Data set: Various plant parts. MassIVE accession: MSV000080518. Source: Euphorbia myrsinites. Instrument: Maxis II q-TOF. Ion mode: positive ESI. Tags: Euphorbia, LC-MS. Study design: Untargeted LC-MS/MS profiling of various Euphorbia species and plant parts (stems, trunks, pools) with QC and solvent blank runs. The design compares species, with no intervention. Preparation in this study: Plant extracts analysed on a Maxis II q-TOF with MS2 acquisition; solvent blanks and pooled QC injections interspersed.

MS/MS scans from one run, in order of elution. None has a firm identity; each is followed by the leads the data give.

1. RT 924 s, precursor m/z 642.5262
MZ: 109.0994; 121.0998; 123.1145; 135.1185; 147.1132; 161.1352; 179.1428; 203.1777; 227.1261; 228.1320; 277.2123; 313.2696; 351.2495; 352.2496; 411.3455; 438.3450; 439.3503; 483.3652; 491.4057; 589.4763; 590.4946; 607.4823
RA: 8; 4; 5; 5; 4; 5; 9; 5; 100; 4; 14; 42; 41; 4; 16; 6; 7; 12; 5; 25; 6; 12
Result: Tentative composition C37H72NO7+.
Peaks: 590.4946 C33H68NO7+ (C4H4 lost); 589.4763 C37H65O5+ (2 H2O + NH3 lost); 483.3652 C28H51O6+; 411.3455 C25H47O4+; 351.2495 C21H35O4+; 227.1261 C12H19O4+; 203.1777 C15H23+; 179.1428 C12H19O+

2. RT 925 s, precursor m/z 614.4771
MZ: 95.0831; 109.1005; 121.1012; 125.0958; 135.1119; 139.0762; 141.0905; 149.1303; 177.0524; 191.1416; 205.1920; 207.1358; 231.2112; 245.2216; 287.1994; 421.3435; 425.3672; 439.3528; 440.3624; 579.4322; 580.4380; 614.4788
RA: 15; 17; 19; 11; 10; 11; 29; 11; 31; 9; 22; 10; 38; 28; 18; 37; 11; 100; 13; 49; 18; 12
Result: Tentative composition C38H64NO5+.
Chance of each structure: C=C(C)C1CCC2(C=O)CCC3(C)C(CCC4C5(C)CCC(OC(=O)CC(C)(C)CC(=O)OC)C(C)(C)C5CCC43C)C12 as [M+NH4]+: 0.04; C=C(COCC)C1CCC2(C(=O)NC(CC(C)C)C(=O)O)CCC3(C)C(CCC4C5(C)CCC(O)C(C)(C)C5CCC43C)C12 as [M+H]+: 0.04; C=C(C)C1CCC2(C(=O)O)CCC3(C)C(CCC4C5(C)CCC(OC(=O)CC(C)(C)CC(C)=O)C(C)(C)C5CCC43C)C12 as [M+NH4]+: 0.03; none of these: 0.89
Peaks: 614.4788 precursor; 440.3624 C30H48O2+•; 439.3528 C30H47O2+; 421.3435 C30H45O+; 287.1994 C19H27O2+; 207.1358 C13H19O2+; 191.1416 C13H19O+; 141.0905 C8H13O2+; 125.0958 C8H13O+; 109.1005 C8H13+

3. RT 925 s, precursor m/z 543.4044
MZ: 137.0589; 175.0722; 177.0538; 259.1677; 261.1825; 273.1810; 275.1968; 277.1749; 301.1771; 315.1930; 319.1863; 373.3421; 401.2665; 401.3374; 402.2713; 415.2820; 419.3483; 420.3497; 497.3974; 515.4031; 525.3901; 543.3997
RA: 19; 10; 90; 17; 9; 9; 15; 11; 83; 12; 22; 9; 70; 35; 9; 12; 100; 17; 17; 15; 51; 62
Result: C34H55O5+; most likely C34H54O5 as [M+H]+. No structure assigned.
Peaks: 543.3997 precursor; 525.3901 C34H53O4+ (H2O lost); 497.3974 C33H53O3+ (CH2O2 lost); 419.3483 C27H47O3+; 415.2820 C26H39O4+; 401.3374 C27H45O2+; 401.2665 C25H37O4+; 315.1930 C20H27O3+; 301.1771 C19H25O3+; 261.1825 C17H25O2+; 259.1677 C17H23O2+; 177.0538 C10H9O3+; 137.0589 C8H9O2+

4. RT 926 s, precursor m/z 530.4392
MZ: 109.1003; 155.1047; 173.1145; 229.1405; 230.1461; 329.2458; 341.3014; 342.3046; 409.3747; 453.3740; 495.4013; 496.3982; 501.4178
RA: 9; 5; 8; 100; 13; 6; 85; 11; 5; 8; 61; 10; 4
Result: Tentative composition C30H60NO6+. A better scan would help confirm this.
Peaks: 496.3982 C29H54NO5+ (CH6O lost); 495.4013 C30H55O5+ (H2O + NH3 lost); 341.3014 C21H41O3+; 109.1003 C8H13+

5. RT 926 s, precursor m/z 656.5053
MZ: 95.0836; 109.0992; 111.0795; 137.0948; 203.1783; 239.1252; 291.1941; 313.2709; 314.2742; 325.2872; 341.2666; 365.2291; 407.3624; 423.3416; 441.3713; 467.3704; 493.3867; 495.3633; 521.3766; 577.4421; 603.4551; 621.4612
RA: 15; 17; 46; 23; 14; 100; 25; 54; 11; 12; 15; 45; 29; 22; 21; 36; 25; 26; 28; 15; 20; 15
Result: Tentative composition C37H70NO8+. A better scan would help confirm this.
Peaks: 577.4421 C35H61O6+ (C2H9NO2 lost); 495.3633 C29H51O6+; 493.3867 C30H53O5+; 467.3704 C28H51O5+; 341.2666 C20H37O4+; 325.2872 C24H37+; 313.2709 C19H37O3+; 291.1941 C18H27O3+; 239.1252 C13H19O4+; 203.1783 C15H23+; 137.0948 C9H13O+; 111.0795 C7H11O+

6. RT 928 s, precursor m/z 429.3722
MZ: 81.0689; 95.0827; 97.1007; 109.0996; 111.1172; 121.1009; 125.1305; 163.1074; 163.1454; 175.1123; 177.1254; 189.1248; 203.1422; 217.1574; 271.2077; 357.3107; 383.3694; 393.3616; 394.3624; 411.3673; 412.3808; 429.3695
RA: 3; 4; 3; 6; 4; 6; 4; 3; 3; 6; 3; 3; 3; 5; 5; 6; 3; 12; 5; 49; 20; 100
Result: Tentative composition C29H49O2+.

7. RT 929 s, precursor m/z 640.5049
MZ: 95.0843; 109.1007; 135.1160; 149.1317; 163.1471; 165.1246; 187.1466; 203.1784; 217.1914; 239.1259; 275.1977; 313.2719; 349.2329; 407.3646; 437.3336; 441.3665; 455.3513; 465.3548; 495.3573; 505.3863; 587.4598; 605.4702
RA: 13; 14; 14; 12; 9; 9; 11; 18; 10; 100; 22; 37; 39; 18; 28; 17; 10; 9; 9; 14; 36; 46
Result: Fragments with one fitting formula: 163.1471 C12H19+, 135.1160 C10H15+, 109.1007 C8H13+, 95.0843 C7H11+. Formula: undetermined. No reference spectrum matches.

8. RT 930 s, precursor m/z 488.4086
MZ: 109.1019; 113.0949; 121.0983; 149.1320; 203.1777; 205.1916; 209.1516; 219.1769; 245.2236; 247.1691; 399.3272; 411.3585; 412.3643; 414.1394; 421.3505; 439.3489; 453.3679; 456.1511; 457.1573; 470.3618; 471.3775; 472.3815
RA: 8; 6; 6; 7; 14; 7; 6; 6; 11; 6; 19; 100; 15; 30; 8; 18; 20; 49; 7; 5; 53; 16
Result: Tentative composition C31H54NO3+.

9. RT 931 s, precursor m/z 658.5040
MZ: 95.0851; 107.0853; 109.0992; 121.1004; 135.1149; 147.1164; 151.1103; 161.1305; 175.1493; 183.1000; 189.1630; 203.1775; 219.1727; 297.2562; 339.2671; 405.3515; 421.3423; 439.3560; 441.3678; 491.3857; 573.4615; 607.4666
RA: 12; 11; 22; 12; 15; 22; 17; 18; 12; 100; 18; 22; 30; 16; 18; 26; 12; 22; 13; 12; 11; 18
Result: C40H68NO6+; most likely C40H64O6 as [M+NH4]+. No structure assigned. A better scan would help confirm this.
Peaks: 439.3560 C30H47O2+; 421.3423 C30H45O+; 405.3515 C30H45+; 339.2671 C24H35O+; 297.2562 C22H33+; 219.1727 C15H23O+; 203.1775 C15H23+; 189.1630 C14H21+; 183.1000 C10H15O3+; 151.1103 C10H15O+; 147.1164 C11H15+; 107.0853 C8H11+; 95.0851 C7H11+

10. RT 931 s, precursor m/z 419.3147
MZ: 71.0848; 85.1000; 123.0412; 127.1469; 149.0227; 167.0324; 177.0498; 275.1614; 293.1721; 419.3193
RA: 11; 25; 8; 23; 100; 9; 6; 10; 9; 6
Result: [M+H]+ of C26H42O4; a weak lead is Diisononyl phthalate, CC(C)CCCCCCOC(=O)c1ccccc1C(=O)OCCCCCCC(C)C or something close to it. Class: Benzene and substituted derivatives.
Chance of each structure for C26H42O4 [M+H]+: Diisononyl phthalate, CC(C)CCCCCCOC(=O)c1ccccc1C(=O)OCCCCCCC(C)C: 0.55; Bis(3,5,5-trimethylhexyl) phthalate, CC(CCOC(=O)c1ccccc1C(=O)OCCC(C)CC(C)(C)C)CC(C)(C)C: 0.08; none of these: 0.37
Peaks: 293.1721 C17H25O4+; 275.1614 C17H23O3+; 167.0324 C8H7O4+; 149.0227 C8H5O3+; 127.1469 C9H19+; 85.1000 C6H13+; 71.0848 C5H11+

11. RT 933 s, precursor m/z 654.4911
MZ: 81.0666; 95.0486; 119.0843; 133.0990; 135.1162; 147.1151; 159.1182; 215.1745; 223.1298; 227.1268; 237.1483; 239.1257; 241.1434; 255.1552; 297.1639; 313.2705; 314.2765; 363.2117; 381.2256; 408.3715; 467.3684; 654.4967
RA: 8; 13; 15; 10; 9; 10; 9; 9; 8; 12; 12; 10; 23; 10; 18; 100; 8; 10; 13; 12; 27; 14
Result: Fragments with one fitting formula: 135.1162 C10H15+, 119.0843 C9H11+. Formula: undetermined. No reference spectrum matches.

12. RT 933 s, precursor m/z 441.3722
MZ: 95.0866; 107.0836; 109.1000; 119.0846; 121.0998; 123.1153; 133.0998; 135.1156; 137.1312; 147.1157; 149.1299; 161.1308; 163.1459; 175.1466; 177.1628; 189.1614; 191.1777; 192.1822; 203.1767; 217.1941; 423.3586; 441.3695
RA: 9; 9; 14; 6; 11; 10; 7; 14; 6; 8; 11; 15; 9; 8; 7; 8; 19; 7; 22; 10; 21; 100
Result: The ion is C30H49O2+. A better scan would help confirm this.
Peaks: 441.3695 precursor; 423.3586 C30H47O+ (H2O lost); 217.1941 C16H25+; 191.1777 C14H23+; 177.1628 C13H21+; 175.1466 C13H19+; 147.1157 C11H15+; 137.1312 C10H17+; 135.1156 C10H15+; 123.1153 C9H15+; 119.0846 C9H11+; 109.1000 C8H13+

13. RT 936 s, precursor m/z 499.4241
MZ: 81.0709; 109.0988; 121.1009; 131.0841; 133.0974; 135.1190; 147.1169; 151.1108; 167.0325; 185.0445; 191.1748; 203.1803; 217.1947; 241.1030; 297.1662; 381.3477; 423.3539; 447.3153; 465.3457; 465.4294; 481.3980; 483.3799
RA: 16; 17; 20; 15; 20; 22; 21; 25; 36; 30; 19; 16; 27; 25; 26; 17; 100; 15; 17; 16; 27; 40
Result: Fragments with one fitting formula: 147.1169 C11H15+, 131.0841 C10H11+. Formula: undetermined. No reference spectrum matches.

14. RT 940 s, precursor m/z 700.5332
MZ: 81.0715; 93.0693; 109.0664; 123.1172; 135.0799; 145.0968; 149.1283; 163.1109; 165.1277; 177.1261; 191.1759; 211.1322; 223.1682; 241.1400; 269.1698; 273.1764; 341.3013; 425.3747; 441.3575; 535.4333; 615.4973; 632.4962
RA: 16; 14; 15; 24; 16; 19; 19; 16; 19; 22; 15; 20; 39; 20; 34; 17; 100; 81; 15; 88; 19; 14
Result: Fragments with one fitting formula: 123.1172 C9H15+, 93.0693 C7H9+. Formula: undetermined. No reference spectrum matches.

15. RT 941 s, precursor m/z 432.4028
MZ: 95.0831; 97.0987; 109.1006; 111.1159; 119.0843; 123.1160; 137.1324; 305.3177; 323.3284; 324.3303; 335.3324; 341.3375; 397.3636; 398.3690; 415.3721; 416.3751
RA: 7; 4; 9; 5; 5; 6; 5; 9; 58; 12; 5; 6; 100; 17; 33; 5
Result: Tentatively the lipid MG 22:0 (C25H50O4, [M+NH4]+).
Peaks: 397.3636 C25H49O3+ (H2O + NH3 lost); 323.3284 C22H43O+; 305.3177 C22H41+; 137.1324 C10H17+; 123.1160 C9H15+; 119.0843 C9H11+; 111.1159 C8H15+; 109.1006 C8H13+

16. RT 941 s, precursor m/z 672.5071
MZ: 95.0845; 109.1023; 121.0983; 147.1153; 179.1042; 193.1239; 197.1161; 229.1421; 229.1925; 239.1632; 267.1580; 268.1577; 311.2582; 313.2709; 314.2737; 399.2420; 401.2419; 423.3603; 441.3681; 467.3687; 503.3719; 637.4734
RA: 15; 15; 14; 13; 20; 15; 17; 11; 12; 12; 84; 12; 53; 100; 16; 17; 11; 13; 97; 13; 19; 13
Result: Fragments with one fitting formula: 147.1153 C11H15+, 95.0845 C7H11+. Formula: undetermined. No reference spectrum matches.

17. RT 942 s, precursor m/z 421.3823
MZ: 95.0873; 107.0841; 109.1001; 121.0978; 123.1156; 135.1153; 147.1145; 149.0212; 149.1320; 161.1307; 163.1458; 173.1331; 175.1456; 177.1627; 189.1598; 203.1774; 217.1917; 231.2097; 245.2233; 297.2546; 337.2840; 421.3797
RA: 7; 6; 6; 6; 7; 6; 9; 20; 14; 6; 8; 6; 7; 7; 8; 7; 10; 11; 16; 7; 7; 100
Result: Tentative composition C31H49+. A better scan would help confirm this.

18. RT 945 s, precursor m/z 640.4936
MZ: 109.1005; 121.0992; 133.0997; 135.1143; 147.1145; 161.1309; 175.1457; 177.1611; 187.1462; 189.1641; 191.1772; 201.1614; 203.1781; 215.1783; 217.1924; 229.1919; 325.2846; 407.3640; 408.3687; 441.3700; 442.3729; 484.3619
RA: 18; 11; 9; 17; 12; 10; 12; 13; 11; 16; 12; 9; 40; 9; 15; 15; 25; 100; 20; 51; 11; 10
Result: C40H66NO5+; most likely C40H62O5 as [M+NH4]+. No structure assigned.
Peaks: 441.3700 C30H49O2+; 407.3640 C30H47+; 215.1783 C16H23+; 203.1781 C15H23+; 187.1462 C14H19+; 109.1005 C8H13+

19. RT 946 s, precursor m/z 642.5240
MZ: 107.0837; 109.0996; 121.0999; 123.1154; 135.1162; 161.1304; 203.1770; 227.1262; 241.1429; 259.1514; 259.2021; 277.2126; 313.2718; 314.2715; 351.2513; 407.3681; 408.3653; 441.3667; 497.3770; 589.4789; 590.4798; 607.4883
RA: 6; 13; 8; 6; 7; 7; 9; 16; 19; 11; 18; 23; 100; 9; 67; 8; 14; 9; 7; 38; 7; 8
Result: Fragments with one fitting formula: 135.1162 C10H15+, 123.1154 C9H15+. Formula: undetermined. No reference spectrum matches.

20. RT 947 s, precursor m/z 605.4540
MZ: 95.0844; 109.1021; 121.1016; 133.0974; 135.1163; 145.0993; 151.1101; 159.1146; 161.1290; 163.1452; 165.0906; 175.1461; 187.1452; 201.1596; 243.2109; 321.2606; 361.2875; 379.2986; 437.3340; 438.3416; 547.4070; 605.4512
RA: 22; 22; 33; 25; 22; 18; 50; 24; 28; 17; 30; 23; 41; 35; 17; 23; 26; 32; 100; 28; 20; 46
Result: Fragments with one fitting formula: 135.1163 C10H15+, 95.0844 C7H11+. Formula: undetermined. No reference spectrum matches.

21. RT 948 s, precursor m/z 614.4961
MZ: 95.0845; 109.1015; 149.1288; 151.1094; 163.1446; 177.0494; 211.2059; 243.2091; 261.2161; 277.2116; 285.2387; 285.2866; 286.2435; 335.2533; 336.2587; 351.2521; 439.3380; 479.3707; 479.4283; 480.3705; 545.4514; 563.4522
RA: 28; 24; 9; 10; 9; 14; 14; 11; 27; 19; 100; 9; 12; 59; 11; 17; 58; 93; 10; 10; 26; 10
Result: Tentative composition C35H68NO7+. A better scan would help confirm this. Much of the strong signal is not assigned to this ion.

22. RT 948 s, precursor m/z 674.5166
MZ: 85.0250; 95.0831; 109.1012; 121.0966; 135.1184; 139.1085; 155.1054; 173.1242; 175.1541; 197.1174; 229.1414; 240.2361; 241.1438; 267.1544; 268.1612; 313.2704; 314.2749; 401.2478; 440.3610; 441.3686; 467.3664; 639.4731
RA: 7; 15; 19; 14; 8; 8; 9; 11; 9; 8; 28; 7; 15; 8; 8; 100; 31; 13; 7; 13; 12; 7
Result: Fragments with one fitting formula: 109.1012 C8H13+. Formula: undetermined. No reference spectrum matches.
